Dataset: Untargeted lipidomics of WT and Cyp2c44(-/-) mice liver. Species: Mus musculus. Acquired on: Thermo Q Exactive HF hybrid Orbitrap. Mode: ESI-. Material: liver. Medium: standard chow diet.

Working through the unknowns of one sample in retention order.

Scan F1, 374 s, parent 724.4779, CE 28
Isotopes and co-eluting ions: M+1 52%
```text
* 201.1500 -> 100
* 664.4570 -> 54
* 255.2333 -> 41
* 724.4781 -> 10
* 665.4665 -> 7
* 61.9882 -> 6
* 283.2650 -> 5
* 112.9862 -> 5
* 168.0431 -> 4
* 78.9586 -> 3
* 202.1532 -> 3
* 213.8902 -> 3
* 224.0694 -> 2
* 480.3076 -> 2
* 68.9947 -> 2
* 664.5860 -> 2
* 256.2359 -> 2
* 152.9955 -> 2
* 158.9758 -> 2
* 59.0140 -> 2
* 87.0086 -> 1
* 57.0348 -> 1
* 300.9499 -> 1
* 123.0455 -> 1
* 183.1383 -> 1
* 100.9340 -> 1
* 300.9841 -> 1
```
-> Tentatively the lipid PC 27:0;O (C35H70NO9P, [M+HCOO]-). (p = 0.87).
Peak assignments: 168.0431 = C4H11NO4P-; 201.1500 = C11H21O3-; 255.2333 = C16H31O2-; 283.2650 = C18H35O2-; 664.4570 = C34H67NO9P- (loss of C2H4O2); 724.4781 = C36H71NO11P- (precursor)

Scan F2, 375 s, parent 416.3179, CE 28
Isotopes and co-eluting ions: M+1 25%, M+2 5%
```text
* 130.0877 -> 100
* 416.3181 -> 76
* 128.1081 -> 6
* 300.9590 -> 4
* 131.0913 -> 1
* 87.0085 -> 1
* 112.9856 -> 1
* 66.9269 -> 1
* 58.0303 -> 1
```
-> Tentatively the lipid FA 20:4 amide of leucine (C26H43NO3, [M-H]-). (p = 0.60).
Peak assignments: 128.1081 = C7H14NO-; 130.0877 = C6H12NO2-; 416.3181 = C26H42NO3- (precursor)

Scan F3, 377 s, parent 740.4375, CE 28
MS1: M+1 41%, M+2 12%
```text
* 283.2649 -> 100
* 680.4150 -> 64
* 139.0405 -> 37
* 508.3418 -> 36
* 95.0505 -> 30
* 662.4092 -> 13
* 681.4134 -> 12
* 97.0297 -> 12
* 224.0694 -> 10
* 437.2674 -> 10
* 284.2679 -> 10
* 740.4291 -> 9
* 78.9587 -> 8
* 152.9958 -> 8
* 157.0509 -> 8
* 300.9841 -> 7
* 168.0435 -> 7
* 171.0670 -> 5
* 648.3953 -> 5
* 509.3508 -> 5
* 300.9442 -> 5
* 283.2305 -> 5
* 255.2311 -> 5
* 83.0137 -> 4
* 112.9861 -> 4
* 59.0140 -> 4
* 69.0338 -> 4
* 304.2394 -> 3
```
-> Precursor loses C2H4O2 to 680.4150. Small ions: 157.0509 C7H9O4-, 139.0405 C7H7O3-, 97.0297 C5H5O2-, 95.0505 C6H7O-.

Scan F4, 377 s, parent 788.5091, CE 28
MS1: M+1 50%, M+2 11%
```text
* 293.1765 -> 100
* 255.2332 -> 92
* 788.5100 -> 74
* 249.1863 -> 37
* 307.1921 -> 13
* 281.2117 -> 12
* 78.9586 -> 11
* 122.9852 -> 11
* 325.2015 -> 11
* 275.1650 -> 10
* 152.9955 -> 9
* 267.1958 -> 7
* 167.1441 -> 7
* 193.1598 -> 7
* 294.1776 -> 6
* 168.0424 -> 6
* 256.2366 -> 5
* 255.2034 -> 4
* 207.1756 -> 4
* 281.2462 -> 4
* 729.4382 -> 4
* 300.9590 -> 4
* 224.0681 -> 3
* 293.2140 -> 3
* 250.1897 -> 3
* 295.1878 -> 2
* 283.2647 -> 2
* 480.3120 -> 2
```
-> Tentative composition C41H75NO11P-.
Peak assignments: 78.9586 = O3P-; 122.9852 = C2H4O4P-; 152.9955 = C3H6O5P-; 167.1441 = C11H19O-; 168.0424 = C4H11NO4P-; 193.1598 = C13H21O-; 249.1863 = C16H25O2-; 255.2332 = C16H31O2-; 275.1650 = C17H23O3-; 281.2117 = C17H29O3-; 293.1765 = C17H25O4-; 307.1921 = C18H27O4-; 325.2015 = C18H29O5-; 788.5100 = C41H75NO11P- (precursor)

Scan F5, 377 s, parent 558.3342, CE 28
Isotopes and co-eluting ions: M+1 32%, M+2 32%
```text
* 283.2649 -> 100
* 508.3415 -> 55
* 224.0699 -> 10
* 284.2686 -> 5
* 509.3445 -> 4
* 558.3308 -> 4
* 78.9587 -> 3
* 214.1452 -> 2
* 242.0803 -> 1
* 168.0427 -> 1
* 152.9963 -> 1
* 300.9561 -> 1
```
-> Likely the lipid LPC 18:0 (C26H54NO7P, [M+Cl]-). (p = 0.86).
Peak assignments: 283.2649 = C18H35O2-; 558.3308 = C26H54ClNO7P- (precursor)

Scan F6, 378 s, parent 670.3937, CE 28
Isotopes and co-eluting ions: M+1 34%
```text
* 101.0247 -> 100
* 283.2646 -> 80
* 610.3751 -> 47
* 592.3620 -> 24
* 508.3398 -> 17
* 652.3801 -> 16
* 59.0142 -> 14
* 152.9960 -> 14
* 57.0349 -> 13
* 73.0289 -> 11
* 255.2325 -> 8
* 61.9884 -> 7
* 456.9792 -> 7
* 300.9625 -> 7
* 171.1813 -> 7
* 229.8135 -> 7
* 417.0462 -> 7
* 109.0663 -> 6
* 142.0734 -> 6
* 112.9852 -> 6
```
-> Precursor loses C6H10O5 to 508.3398. Tentative formulas, best first: C33H56N3O11- (73% of fragment height). The first would be C33H57N3O11 as [M-H]-. If C33H56N3O11-: fragments: 652.3801 C33H54N3O10-, 592.3620 C31H50N3O8-, 508.3398 C27H46N3O6-, 283.2646 C18H35O2-, 255.2325 C16H31O2-, 109.0663 C7H9O-, 101.0247 C4H5O3-, 73.0289 C3H5O2-, 59.0142 C2H3O2-, 57.0349 C3H5O-.

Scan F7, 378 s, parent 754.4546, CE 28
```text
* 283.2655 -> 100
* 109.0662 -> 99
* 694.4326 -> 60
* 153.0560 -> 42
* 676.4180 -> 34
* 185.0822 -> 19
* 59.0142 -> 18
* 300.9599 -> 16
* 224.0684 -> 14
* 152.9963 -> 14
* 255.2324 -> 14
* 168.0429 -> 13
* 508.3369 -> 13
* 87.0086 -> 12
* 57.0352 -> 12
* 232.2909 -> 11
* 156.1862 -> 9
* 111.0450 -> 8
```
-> Precursor loses C2H4O2 to 694.4326. Small ions: 153.0560 C8H9O3-, 111.0450 C6H7O2-, 109.0662 C7H9O-, 87.0086 C3H3O3-, 59.0142 C2H3O2-, 57.0352 C3H5O-.

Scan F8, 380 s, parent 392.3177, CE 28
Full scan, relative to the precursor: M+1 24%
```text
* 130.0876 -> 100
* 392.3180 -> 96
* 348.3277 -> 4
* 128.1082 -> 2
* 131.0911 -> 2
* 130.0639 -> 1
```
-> Likely the lipid FA 18:2 amide of leucine (C24H43NO3, [M-H]-). (p = 0.78).
Peak assignments: 130.0876 = C6H12NO2-; 348.3277 = C23H42NO- (loss of CO2); 392.3180 = C24H42NO3- (precursor)

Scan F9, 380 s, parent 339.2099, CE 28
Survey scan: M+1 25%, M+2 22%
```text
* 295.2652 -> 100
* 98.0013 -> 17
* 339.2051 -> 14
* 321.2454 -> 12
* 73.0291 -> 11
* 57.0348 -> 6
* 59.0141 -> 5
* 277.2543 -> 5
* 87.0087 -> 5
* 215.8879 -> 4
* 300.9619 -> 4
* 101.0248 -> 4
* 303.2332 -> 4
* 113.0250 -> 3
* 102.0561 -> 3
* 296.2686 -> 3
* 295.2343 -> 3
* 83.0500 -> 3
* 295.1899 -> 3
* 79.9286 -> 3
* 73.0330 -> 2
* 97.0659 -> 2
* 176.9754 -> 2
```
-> Composition C20H32ClO2-; not identified further. This ion alone may not settle the call.

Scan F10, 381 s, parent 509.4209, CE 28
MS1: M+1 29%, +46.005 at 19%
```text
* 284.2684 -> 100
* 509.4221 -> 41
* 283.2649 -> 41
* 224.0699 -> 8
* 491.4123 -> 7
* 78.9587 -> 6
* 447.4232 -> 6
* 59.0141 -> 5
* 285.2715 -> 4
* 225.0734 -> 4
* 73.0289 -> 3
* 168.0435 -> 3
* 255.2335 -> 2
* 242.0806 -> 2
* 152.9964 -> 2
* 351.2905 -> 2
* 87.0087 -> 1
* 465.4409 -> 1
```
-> Composition C31H57O5-; not identified further. This scan alone may not settle the call.

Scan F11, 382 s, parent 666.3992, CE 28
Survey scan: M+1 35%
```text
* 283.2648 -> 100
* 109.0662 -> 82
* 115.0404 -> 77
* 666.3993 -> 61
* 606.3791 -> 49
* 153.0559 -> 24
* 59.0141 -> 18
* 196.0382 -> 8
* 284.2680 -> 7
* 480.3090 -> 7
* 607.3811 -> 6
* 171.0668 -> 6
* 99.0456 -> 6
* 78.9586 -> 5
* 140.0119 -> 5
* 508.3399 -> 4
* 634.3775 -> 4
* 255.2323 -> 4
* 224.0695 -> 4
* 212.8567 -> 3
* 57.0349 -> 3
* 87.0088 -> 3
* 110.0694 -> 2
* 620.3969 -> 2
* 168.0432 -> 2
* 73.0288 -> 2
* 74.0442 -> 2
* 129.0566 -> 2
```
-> Tentatively the lipid PC 23:1;O (C31H60NO9P, [M+HCOO]-). (p = 0.52).
Peak assignments: 59.0141 = C2H3O2-; 78.9586 = O3P-; 99.0456 = C5H7O2-; 109.0662 = C7H9O-; 115.0404 = C5H7O3-; 140.0119 = C2H7NO4P-; 153.0559 = C8H9O3-; 171.0668 = C8H11O4-; 196.0382 = C5H11NO5P-; 283.2648 = C18H35O2-; 480.3090 = C23H47NO7P- (loss of C9H14O4); 508.3399 = C25H51NO7P- (loss of C7H10O4); 606.3791 = C30H57NO9P- (loss of C2H4O2); 666.3993 = C32H61NO11P- (precursor)

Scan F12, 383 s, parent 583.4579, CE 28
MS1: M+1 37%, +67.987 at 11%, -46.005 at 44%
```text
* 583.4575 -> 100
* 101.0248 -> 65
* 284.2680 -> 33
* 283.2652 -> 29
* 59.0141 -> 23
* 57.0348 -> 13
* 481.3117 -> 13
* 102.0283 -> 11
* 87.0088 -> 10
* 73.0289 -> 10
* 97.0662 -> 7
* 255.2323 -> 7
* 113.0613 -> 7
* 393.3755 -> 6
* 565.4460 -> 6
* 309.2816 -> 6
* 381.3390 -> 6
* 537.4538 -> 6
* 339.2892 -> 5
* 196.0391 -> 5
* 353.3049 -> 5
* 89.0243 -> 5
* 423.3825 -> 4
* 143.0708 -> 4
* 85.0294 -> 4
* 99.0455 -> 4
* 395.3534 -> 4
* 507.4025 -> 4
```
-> Small ions: 113.0613 C6H9O2-, 101.0248 C4H5O3-, 99.0455 C5H7O2-, 97.0662 C6H9O-, 89.0243 C3H5O3-, 87.0088 C3H3O3-, 85.0294 C4H5O2-, 59.0141 C2H3O2-, 57.0348 C3H5O-.

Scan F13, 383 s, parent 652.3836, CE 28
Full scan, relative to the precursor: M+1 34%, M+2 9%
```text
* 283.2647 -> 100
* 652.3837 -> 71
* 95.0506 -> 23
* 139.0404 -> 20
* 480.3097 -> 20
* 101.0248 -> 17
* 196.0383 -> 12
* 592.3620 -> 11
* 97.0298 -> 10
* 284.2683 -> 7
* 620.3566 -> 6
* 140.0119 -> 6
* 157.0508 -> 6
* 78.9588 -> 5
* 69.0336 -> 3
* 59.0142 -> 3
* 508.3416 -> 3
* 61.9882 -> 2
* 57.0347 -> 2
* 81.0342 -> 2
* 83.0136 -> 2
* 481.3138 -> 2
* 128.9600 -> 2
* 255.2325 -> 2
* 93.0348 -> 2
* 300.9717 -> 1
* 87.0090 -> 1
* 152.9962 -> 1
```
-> Tentatively the lipid PC 22:1;O (C30H58NO9P, [M+HCOO]-). This scan alone may not settle the call. (p = 0.58).
Peak assignments: 78.9588 = O3P-; 95.0506 = C6H7O-; 97.0298 = C5H5O2-; 101.0248 = C4H5O3-; 139.0404 = C7H7O3-; 140.0119 = C2H7NO4P-; 157.0508 = C7H9O4-; 196.0383 = C5H11NO5P-; 283.2647 = C18H35O2-; 480.3097 = C23H47NO7P- (loss of C8H12O4); 592.3620 = C29H55NO9P- (loss of C2H4O2); 620.3566 = C30H55NO10P- (loss of CH4O); 652.3837 = C31H59NO11P- (precursor)

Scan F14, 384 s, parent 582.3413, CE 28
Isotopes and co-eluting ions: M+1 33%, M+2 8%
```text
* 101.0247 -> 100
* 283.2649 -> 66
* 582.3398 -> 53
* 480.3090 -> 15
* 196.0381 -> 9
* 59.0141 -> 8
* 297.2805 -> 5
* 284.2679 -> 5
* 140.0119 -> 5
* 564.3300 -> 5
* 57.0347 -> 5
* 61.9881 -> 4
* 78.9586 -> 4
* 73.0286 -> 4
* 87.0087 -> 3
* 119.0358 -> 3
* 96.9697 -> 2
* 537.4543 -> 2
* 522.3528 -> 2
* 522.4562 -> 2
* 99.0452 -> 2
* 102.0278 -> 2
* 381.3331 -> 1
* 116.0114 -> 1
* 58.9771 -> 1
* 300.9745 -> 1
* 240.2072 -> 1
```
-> Tentative formulas, best first: C27H53NO10P- (85% of fragment height); C29H48N3O9- (82% of fragment height). If C27H53NO10P-: fragments: 564.3300 C27H51NO9P-, 480.3090 C23H47NO7P-, 297.2805 C19H37O2-, 283.2649 C18H35O2-, 196.0381 C5H11NO5P-, 140.0119 C2H7NO4P-, 101.0247 C4H5O3-, 78.9586 O3P-, 73.0286 C3H5O2-, 59.0141 C2H3O2-, 57.0347 C3H5O-.

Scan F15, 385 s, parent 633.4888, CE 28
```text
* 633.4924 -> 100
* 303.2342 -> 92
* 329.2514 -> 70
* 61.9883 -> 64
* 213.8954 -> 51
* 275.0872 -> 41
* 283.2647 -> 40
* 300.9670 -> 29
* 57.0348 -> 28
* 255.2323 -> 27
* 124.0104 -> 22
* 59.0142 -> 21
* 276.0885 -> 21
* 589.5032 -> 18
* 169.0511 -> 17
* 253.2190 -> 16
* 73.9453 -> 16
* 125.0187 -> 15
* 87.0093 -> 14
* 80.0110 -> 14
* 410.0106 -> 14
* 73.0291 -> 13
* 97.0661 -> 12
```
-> Small ions: 169.0511 C8H9O4-, 97.0661 C6H9O-, 87.0093 C3H3O3-, 73.0291 C3H5O2-, 59.0142 C2H3O2-, 57.0348 C3H5O-.

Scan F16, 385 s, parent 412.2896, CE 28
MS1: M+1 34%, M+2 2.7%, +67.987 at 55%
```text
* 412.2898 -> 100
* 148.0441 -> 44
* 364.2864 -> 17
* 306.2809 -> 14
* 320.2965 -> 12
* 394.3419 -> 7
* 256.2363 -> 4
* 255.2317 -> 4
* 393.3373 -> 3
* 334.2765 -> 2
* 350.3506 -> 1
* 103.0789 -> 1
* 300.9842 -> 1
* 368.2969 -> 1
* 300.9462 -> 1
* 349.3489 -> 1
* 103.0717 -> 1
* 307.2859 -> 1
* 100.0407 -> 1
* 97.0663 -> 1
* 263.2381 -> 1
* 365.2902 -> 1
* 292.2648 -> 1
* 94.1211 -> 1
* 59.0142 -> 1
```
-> Tentatively the lipid FA 18:1 amide of methionine (C23H43NO3S, [M-H]-). (p = 0.60).
Peak assignments: 148.0441 = C5H10NO2S-; 306.2809 = C20H36NO- (loss of C3H6O2S); 320.2965 = C21H38NO- (loss of C2H4O2S); 334.2765 = C21H36NO2- (loss of C2H6OS); 364.2864 = C22H38NO3- (loss of CH4S); 412.2898 = C23H42NO3S- (precursor)

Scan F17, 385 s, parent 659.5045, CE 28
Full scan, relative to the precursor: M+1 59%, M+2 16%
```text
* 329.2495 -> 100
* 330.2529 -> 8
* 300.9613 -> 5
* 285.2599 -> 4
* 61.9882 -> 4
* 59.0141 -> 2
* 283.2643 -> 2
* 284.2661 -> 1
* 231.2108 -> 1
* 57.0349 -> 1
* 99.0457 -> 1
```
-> Tentative composition C44H67O4-. (p = 0.84).
Peak assignments: 285.2599 = C21H33-; 329.2495 = C22H33O2-

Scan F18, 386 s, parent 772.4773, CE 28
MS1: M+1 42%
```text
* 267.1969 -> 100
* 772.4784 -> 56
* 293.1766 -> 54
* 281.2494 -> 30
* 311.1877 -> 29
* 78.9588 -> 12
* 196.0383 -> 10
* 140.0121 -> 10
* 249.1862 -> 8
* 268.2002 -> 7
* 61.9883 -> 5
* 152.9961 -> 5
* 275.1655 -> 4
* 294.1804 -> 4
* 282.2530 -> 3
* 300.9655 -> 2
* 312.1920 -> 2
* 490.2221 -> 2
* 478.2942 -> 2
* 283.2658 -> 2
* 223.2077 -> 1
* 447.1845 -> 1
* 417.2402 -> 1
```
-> Tentative composition C40H71NO11P-.
Peak assignments: 78.9588 = O3P-; 140.0121 = C2H7NO4P-; 152.9961 = C3H6O5P-; 196.0383 = C5H11NO5P-; 249.1862 = C16H25O2-; 267.1969 = C16H27O3-; 275.1655 = C17H23O3-; 281.2494 = C18H33O2-; 293.1766 = C17H25O4-; 311.1877 = C17H27O5-; 772.4784 = C40H71NO11P- (precursor)

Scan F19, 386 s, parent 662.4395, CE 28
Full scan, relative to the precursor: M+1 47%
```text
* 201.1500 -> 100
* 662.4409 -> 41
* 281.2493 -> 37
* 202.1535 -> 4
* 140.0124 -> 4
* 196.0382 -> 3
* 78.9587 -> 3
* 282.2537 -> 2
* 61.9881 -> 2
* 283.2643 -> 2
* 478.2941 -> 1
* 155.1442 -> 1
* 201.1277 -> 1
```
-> Tentatively the lipid PE 29:1;O (C34H66NO9P, [M-H]-). (p = 0.59).
Peak assignments: 201.1500 = C11H21O3-; 281.2493 = C18H33O2-; 662.4409 = C34H65NO9P- (precursor)
